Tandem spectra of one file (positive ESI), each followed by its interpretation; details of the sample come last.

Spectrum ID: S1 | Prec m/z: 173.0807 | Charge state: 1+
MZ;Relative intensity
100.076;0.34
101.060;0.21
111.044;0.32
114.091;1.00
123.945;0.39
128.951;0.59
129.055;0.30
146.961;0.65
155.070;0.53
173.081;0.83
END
Ion formula C8H13O4+; adduct and structure open. This scan alone may not settle the call. Much of the strong signal is not assigned to this ion. Retention 0.6 min.

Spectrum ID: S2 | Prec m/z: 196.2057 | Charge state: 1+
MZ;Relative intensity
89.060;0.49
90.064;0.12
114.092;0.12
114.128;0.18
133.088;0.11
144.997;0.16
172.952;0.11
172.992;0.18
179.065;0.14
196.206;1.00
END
Best ion formula, uncertain: C13H26N+. Much of the strong signal is not assigned to this ion. Retention 0.6 min.

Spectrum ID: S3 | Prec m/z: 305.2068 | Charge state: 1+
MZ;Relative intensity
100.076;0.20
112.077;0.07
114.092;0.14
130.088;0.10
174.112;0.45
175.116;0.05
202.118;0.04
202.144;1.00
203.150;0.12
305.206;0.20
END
Ranked ion formulas (unconfirmed): C14H29N2O5+ (score 0.86, explains 91%). If right, neutral C14H28N2O5, [M+H]+. If C14H29N2O5+: peaks explained: 202.144 C10H20NO3+, 174.112 C8H16NO3+, 130.088 C6H12NO2+, 114.092 C6H12NO+, 112.077 C6H10NO+, 100.076 C5H10NO+. Retention 0.6 min.

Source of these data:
Sample origin: Homo sapiens
Instrument: Q Exactive
Study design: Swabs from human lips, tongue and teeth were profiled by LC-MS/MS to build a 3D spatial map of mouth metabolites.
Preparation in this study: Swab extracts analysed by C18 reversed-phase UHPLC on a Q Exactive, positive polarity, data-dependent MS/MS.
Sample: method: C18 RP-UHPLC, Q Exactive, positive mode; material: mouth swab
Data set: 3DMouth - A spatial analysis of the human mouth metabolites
